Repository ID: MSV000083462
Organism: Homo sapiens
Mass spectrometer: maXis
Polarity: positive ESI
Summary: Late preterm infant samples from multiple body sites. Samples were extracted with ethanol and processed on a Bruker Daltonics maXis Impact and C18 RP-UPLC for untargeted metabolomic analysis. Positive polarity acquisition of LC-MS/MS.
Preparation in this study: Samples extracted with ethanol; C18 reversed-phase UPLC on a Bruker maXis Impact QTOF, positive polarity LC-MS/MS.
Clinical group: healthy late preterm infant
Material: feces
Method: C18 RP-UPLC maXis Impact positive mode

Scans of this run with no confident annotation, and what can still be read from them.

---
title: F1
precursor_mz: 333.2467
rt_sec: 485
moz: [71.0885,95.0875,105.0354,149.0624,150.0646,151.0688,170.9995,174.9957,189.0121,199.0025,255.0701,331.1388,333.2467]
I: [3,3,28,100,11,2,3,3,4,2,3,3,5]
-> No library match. Candidate ion formulas, none certain: C18H37O3S+ (50% of fragment height).

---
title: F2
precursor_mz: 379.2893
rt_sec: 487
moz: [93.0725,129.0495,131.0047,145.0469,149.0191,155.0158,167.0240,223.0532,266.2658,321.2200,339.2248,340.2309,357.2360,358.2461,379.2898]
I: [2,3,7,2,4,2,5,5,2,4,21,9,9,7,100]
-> Tentative composition C23H39O4+. A better scan would help confirm this.

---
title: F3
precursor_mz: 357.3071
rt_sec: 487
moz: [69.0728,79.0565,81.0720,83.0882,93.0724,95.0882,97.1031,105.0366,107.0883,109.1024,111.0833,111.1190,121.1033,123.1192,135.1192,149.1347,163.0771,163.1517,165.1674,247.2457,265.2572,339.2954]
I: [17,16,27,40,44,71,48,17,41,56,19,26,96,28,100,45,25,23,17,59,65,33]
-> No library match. No formula scored well. Losses from the precursor: H2O to 339.2954. Fragments with one fitting formula: 149.1347 C11H17+, 135.1192 C10H15+, 123.1192 C9H15+, 121.1033 C9H13+, 111.1190 C8H15+, 109.1024 C8H13+, 97.1031 C7H13+, 81.0720 C6H9+.

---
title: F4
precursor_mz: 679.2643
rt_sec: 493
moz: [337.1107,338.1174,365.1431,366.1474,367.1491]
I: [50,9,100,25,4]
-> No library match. Candidate ion formulas, none certain: C33H43O15+ (97% of fragment height).

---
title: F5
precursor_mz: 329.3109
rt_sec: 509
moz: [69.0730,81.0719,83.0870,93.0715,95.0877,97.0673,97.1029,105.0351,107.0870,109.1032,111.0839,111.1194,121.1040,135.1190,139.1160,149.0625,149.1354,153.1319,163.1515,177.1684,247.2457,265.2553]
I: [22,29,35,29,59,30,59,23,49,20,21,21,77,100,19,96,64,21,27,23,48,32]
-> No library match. No formula scored well. Fragments with one fitting formula: 109.1032 C8H13+, 107.0870 C8H11+, 97.1029 C7H13+, 95.0877 C7H11+, 93.0715 C7H9+, 83.0870 C6H11+, 81.0719 C6H9+.

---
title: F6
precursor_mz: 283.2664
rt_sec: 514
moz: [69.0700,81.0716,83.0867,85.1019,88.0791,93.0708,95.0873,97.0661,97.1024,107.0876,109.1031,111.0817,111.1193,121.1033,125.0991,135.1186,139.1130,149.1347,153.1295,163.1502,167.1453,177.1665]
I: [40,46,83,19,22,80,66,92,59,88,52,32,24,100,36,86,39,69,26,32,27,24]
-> Likely formula C18H34O2 ([M+H]+, ion C18H35O2+). Confidence 0.84.
Peak formulas, by exact mass: 167.1453 = C11H19O+; 153.1295 = C10H17O+; 149.1347 = C11H17+; 139.1130 = C9H15O+; 135.1186 = C10H15+; 121.1033 = C9H13+; 111.0817 = C7H11O+; 109.1031 = C8H13+; 107.0876 = C8H11+; 97.1024 = C7H13+; 97.0661 = C6H9O+; 95.0873 = C7H11+; 93.0708 = C7H9+; 85.1019 = C6H13+; 83.0867 = C6H11+; 81.0716 = C6H9+; 69.0700 = C5H9+

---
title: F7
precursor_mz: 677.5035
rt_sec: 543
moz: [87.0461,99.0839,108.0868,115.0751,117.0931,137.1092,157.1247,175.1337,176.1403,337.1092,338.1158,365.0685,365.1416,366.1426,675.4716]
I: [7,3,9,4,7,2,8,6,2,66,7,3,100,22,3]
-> Tentative composition C37H70N2NaO7+. A better scan would help confirm this.

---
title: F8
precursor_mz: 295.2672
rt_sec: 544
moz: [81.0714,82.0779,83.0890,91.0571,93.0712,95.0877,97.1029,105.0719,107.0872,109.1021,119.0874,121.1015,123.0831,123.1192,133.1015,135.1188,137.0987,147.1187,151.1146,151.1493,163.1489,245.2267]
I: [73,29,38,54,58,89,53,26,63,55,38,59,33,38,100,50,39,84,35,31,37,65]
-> Tentative composition C19H35O2+. Confidence 0.90.
Peak formulas, by exact mass: 245.2267 = C18H29+ (loss of CH6O2); 163.1489 = C12H19+; 151.1493 = C11H19+; 147.1187 = C11H15+; 135.1188 = C10H15+; 133.1015 = C10H13+; 123.1192 = C9H15+; 121.1015 = C9H13+; 119.0874 = C9H11+; 109.1021 = C8H13+; 107.0872 = C8H11+; 105.0719 = C8H9+; 97.1029 = C7H13+; 95.0877 = C7H11+; 93.0712 = C7H9+; 81.0714 = C6H9+

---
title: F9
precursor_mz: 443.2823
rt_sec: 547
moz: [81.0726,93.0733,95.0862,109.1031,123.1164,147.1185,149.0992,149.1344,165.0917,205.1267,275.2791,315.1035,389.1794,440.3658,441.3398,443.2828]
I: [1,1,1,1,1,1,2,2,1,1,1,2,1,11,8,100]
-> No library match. No formula scored well. Fragments with one fitting formula: 149.1344 C11H17+, 109.1031 C8H13+.

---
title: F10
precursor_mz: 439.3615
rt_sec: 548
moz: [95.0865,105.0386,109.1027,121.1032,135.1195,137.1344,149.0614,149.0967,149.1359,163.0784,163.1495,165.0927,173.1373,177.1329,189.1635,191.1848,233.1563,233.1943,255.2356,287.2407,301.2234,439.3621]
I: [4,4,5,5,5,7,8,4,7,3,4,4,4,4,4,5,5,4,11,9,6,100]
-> Tentative composition C30H47O2+. Confidence 0.54.
Peak formulas, by exact mass: 439.3621 = C30H47O2+ (precursor); 287.2407 = C20H31O+; 255.2356 = C16H31O2+; 233.1563 = C15H21O2+; 189.1635 = C14H21+; 165.0927 = C10H13O2+; 163.1495 = C12H19+; 149.0967 = C10H13O+; 149.0614 = C9H9O2+; 137.1344 = C10H17+; 121.1032 = C9H13+; 109.1027 = C8H13+; 95.0865 = C7H11+

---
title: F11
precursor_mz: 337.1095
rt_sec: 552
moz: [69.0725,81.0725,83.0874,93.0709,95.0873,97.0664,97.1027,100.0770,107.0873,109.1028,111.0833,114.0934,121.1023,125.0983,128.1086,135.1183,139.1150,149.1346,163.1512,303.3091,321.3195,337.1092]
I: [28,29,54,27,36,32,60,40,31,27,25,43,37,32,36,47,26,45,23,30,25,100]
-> Tentative composition C18H18NaO5+. A better scan would help confirm this.

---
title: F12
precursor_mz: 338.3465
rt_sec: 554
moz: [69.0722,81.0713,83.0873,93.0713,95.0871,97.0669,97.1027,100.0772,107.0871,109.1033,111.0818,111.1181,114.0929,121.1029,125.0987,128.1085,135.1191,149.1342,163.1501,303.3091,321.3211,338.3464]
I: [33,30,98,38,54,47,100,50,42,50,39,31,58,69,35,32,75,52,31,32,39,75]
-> A weak lead: FA 22:1 amide, C22H43NO, [M+H]+. Confidence 0.50.
Peak formulas, by exact mass: 338.3464 = C22H44NO+ (precursor); 303.3091 = C22H39+ (loss of H2O + NH3); 163.1501 = C12H19+; 149.1342 = C11H17+; 135.1191 = C10H15+; 128.1085 = C7H14NO+; 121.1029 = C9H13+; 114.0929 = C6H12NO+; 111.1181 = C8H15+; 111.0818 = C7H11O+; 109.1033 = C8H13+; 107.0871 = C8H11+; 100.0772 = C5H10NO+; 97.1027 = C7H13+; 97.0669 = C6H9O+; 95.0871 = C7H11+; 93.0713 = C7H9+; 83.0873 = C6H11+; 81.0713 = C6H9+

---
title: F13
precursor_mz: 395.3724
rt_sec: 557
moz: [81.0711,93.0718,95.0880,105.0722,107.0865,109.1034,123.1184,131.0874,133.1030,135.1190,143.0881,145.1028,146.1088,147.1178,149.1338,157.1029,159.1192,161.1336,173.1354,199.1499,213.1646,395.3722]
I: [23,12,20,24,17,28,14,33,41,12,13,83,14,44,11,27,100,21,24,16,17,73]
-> Tentative composition C29H47+. A better scan would help confirm this. Confidence 0.81.
Structure candidates, most likely first: Ikshusterol, CCC(CCC(C)C1CCC2C3C(O)C=C4CC(O)CCC4(C)C3CCC12C)C(C)C as [M+H-2H2O]+, p=0.13; Stigmast-4-ene-3,6-diol, CCC(CCC(C)C1CCC2C3CC(O)C4=CC(O)CCC4(C)C3CCC12C)C(C)C as [M+H-2H2O]+, p=0.03; CCC(CCC(C)C1CCC2C3C=CC4=CC=CCC4(C)C3CCC12C)C(C)C as [M+H]+, p=0.03; something else, p=0.81
Peak formulas, by exact mass: 395.3722 = C29H47+ (precursor); 213.1646 = C16H21+; 199.1499 = C15H19+; 161.1336 = C12H17+; 159.1192 = C12H15+; 157.1029 = C12H13+; 149.1338 = C11H17+; 147.1178 = C11H15+; 145.1028 = C11H13+; 135.1190 = C10H15+; 133.1030 = C10H13+; 131.0874 = C10H11+; 123.1184 = C9H15+; 109.1034 = C8H13+; 107.0865 = C8H11+; 93.0718 = C7H9+; 81.0711 = C6H9+

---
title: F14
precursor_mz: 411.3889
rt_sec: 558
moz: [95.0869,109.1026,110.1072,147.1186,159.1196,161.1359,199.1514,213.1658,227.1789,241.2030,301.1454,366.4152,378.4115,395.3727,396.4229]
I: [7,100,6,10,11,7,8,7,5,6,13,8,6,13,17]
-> Likely formula C26H50O3 ([M+H]+, ion C26H51O3+). A better scan would help confirm this. Confidence 0.84.
Peak formulas, by exact mass: 147.1186 = C11H15+; 109.1026 = C8H13+; 95.0869 = C7H11+

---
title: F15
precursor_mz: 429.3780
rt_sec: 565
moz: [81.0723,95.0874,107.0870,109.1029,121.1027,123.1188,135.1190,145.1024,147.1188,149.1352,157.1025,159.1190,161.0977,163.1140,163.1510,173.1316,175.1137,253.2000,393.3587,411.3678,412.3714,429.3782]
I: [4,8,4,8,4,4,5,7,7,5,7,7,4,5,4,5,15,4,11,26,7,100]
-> Tentatively CCC(CCC(C)C1CCC2C3C(=O)C=C4CC(O)CCC4(C)C3CCC12C)C(C)C or a related isomer (C29H48O2, [M+H]+). Likely class: Steroids and steroid derivatives. Confidence 0.51.
Structure candidates for C29H48O2 [M+H]+, most likely first: CCC(CCC(C)C1CCC2C3C(=O)C=C4CC(O)CCC4(C)C3CCC12C)C(C)C, p=0.24; 6alpha-hydroxystigmast-4-en-3-one, CCC(CCC(C)C1CCC2C3CC(O)C4=CC(=O)CCC4(C)C3CCC12C)C(C)C, p=0.10; CCC(CCC(C)C1CCC2C3C(C=O)=C4CC(O)CCC4(C)C3CCC12C)C(C)C, p=0.05; something else, p=0.61
Peak formulas, by exact mass: 429.3782 = C29H49O2+ (precursor); 411.3678 = C29H47O+ (loss of H2O); 175.1137 = C12H15O+; 173.1316 = C13H17+; 163.1140 = C11H15O+; 161.0977 = C11H13O+; 159.1190 = C12H15+; 157.1025 = C12H13+; 147.1188 = C11H15+; 145.1024 = C11H13+; 135.1190 = C10H15+; 123.1188 = C9H15+; 121.1027 = C9H13+; 109.1029 = C8H13+; 107.0870 = C8H11+; 95.0874 = C7H11+

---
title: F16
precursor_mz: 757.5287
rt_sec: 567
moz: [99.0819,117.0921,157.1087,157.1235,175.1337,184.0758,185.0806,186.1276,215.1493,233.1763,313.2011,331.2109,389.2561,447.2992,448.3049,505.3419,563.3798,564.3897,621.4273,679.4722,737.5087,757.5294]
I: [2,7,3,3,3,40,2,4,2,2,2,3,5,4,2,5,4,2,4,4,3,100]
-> Tentative composition C42H75N2NaO6P+. This ion alone may not settle the call. Confidence 0.87.
Peak formulas, by exact mass: 757.5294 = C42H75N2NaO6P+ (precursor); 175.1337 = C9H19O3+; 157.1235 = C9H17O2+; 117.0921 = C6H13O2+; 99.0819 = C6H11O+

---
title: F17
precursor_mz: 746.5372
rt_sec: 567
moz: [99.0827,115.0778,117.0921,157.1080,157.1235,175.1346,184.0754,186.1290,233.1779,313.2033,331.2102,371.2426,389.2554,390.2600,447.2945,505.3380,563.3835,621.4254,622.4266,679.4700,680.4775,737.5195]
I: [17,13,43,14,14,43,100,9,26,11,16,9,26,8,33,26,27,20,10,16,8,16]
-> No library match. Candidate ion formulas, none certain: C40H76NO11+ (88% of fragment height). Fragments with one fitting formula: 99.0827 C6H11O+.

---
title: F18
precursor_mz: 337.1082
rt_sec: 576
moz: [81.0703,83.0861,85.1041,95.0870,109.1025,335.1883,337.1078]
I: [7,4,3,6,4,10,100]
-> Tentative composition C18H18NaO5+. A better scan would help confirm this. Confidence 0.79.
Peak formulas, by exact mass: 337.1078 = C18H18NaO5+ (precursor); 109.1025 = C8H13+; 95.0870 = C7H11+; 83.0861 = C6H11+; 81.0703 = C6H9+

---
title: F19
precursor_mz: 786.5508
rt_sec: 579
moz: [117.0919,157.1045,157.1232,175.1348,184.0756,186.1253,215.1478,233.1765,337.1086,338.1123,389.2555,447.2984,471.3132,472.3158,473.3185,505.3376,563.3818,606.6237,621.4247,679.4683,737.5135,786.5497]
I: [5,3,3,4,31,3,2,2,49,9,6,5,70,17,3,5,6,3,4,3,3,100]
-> Tentative composition C44H78NNaO7P+. This ion alone may not settle the call.

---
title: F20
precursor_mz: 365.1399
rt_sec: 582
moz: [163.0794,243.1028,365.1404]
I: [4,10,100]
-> Tentative composition C20H22NaO5+. A better scan would help confirm this. Confidence 0.89.

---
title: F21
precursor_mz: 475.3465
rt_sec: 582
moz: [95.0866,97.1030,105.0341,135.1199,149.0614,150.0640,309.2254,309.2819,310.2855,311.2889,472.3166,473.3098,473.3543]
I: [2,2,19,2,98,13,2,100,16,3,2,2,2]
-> Tentatively 2-[2-[(Z)-octadec-9-enoyl]oxyethoxy]ethyl benzoate, CCCCCCCCC=CCCCCCCCC(=O)OCCOCCOC(=O)c1ccccc1 or a related isomer (C29H46O5, [M+H]+). Likely class: Benzene and substituted derivatives. Confidence 0.53.
Structure candidates for C29H46O5 [M+H]+, most likely first: 2-[2-[(Z)-octadec-9-enoyl]oxyethoxy]ethyl benzoate, CCCCCCCCC=CCCCCCCCC(=O)OCCOCCOC(=O)c1ccccc1, p=0.53; something else, p=0.47
Peak formulas, by exact mass: 309.2819 = C20H37O2+; 149.0614 = C9H9O2+; 105.0341 = C7H5O+

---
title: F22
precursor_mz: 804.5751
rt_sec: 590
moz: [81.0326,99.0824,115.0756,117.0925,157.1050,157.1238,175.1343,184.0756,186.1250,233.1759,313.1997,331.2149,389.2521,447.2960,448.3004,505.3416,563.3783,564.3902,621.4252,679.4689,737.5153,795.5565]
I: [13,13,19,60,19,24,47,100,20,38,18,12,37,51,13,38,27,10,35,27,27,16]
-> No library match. No formula scored well. Fragments with one fitting formula: 99.0824 C6H11O+.
